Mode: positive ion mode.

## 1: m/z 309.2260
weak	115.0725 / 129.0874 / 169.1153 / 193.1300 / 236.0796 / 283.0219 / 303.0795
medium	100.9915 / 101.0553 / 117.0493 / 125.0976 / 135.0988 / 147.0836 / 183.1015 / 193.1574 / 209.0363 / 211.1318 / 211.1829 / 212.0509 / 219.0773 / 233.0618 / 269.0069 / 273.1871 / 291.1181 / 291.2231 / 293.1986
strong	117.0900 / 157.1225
Formula candidates: C16H29N4O2+ (38% of fragment height); C15H33O6+ (28% of fragment height). It comes off at 2.5 min.

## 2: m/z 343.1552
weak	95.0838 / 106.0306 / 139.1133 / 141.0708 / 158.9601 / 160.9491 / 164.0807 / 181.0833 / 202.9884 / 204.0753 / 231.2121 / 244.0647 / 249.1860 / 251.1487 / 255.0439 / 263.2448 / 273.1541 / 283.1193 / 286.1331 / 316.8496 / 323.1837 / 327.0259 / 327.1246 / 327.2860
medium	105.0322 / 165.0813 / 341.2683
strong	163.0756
[M+H]+ of C20H22O5; best candidate, uncertain: Di(propylene glycol) dibenzoate, CC(COCC(C)OC(=O)c1ccccc1)OC(=O)c1ccccc1. It comes off at 3.7 min.
Fragment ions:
  105.0322 C7H5O+
  141.0708 C11H9+
  163.0756 C10H11O2+ loss of C10H12O3
  327.1246 C19H19O5+ loss of CH4
Candidates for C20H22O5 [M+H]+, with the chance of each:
  Di(propylene glycol) dibenzoate, CC(COCC(C)OC(=O)c1ccccc1)OC(=O)c1ccccc1 0.52
  2-(2-benzoyloxypropoxy)propyl benzoate, CC(COC(=O)c1ccccc1)OCC(C)OC(=O)c1ccccc1 0.07
  3-(3-benzoyloxypropoxy)propyl benzoate, O=C(OCCCOCCCOC(=O)c1ccccc1)c1ccccc1 0.04
  other 0.37

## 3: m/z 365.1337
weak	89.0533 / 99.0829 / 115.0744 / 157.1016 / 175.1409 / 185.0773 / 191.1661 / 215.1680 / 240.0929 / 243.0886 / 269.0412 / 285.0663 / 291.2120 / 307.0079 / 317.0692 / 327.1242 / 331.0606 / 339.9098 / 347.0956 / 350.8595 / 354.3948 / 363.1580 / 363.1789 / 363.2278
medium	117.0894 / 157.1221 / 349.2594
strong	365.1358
Best ion formula, uncertain: C20H22NaO5+. Another ion of the same compound would help confirm this. It comes off at 2.3 min.

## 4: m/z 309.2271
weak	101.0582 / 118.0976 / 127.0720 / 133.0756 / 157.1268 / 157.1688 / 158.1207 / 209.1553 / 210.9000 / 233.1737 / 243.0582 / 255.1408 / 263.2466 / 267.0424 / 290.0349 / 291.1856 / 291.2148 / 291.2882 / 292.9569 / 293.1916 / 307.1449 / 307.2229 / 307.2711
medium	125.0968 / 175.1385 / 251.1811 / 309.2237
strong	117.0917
[M+H]+ of C15H32O6; a weak lead is PPG (5), CC(O)COC(C)COC(C)COC(C)COC(C)CO or something close to it. Class: Organooxygen compounds. It comes off at 1.7 min.
Fragment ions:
  117.0917 C6H13O2+ loss of C9H20O4
  125.0968 C8H13O+ loss of C7H20O5
  233.1737 C12H25O4+ loss of C3H8O2
  291.2148 C15H31O5+ loss of H2O
  309.2237 precursor
Candidates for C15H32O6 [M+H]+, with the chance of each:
  PPG (5), CC(O)COC(C)COC(C)COC(C)COC(C)CO 0.43
  other 0.57

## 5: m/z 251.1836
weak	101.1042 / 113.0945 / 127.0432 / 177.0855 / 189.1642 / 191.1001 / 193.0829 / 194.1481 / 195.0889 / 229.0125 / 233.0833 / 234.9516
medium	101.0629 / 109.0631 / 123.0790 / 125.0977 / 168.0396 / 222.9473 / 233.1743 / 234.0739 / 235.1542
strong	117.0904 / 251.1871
Mass differences fit H2O to 233.1743. Formula candidates: C12H27O5+ (23% of fragment height). It comes off at 3.6 min.

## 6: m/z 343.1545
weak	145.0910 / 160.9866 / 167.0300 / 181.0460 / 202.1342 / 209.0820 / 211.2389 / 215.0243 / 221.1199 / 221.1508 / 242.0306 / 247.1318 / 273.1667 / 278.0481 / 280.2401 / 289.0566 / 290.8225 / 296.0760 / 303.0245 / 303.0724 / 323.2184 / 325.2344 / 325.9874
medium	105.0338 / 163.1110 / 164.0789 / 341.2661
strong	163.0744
[M+H]+ of C20H22O5; best candidate, uncertain: Di(propylene glycol) dibenzoate, CC(COCC(C)OC(=O)c1ccccc1)OC(=O)c1ccccc1. It comes off at 2.9 min.
Fragment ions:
  105.0338 C7H5O+
  163.0744 C10H11O2+ loss of C10H12O3
  163.1110 C11H15O+ loss of C9H8O4
  209.0820 C11H13O4+ loss of C9H10O
  247.1318 C15H19O3+ loss of C5H4O2
Candidates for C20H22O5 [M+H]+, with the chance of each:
  Di(propylene glycol) dibenzoate, CC(COCC(C)OC(=O)c1ccccc1)OC(=O)c1ccccc1 0.52
  2-(2-benzoyloxypropoxy)propyl benzoate, CC(COC(=O)c1ccccc1)OCC(C)OC(=O)c1ccccc1 0.10
  other 0.38

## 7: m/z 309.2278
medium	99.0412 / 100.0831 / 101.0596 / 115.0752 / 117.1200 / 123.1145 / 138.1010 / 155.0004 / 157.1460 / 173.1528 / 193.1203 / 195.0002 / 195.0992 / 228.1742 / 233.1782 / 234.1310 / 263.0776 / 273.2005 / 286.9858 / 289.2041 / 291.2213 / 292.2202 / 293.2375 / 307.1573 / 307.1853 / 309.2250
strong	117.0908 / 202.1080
[M+H]+ of C15H32O6; best candidate, uncertain: PPG (5), CC(O)COC(C)COC(C)COC(C)COC(C)CO. Much of the strong signal is not assigned to this ion. It comes off at 4.9 min.

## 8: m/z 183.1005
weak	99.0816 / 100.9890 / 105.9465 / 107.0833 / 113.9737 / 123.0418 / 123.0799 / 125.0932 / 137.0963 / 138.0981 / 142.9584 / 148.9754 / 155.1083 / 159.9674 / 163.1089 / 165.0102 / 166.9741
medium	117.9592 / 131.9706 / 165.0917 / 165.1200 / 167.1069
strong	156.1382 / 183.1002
Mass differences fit CH2O2 to 137.0963, C2H4O2 to 123.0799. It comes off at 3.8 min.

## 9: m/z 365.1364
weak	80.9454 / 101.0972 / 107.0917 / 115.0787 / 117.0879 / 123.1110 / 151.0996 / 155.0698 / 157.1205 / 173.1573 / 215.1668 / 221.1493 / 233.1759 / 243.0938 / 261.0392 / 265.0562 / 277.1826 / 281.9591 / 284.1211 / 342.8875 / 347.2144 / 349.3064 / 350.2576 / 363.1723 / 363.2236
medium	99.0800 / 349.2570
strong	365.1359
Best ion formula, uncertain: C20H22NaO5+. Another ion of the same compound would help confirm this. It comes off at 4.3 min.

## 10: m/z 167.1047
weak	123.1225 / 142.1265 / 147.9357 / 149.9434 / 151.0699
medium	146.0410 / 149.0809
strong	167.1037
Best ion formula, uncertain: C6H11N6+. It comes off at 2.7 min.

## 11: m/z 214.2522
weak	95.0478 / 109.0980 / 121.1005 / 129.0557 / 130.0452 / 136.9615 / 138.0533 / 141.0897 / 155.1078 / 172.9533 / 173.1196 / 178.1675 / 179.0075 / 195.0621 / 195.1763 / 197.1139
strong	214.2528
Best ion formula, uncertain: C14H32N+. It comes off at 5.5 min.

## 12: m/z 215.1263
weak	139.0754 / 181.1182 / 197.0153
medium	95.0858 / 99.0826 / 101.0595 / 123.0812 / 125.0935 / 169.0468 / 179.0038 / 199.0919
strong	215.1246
Low-mass fragments fit 95.0858 C7H11+. It comes off at 5.5 min.

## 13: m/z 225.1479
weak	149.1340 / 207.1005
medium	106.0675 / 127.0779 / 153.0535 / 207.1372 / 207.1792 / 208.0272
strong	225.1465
Best ion formula, uncertain: C13H21O3+. It comes off at 5.2 min.

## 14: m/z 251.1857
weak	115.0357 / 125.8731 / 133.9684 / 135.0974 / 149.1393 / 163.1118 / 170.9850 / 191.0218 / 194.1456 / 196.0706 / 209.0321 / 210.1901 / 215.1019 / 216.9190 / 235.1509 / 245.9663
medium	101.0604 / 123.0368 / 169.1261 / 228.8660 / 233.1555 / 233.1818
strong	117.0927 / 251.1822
Low-mass fragments fit 149.1393 C5H17N4O+. It comes off at 4.4 min.

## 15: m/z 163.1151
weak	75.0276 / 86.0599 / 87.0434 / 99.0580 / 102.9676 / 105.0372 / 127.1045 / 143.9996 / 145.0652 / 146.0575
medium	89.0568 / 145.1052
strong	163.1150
Best ion formula, uncertain: C8H19OS+. It comes off at 3.8 min.

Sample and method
Instrument: maXis
Run type: blank
Study: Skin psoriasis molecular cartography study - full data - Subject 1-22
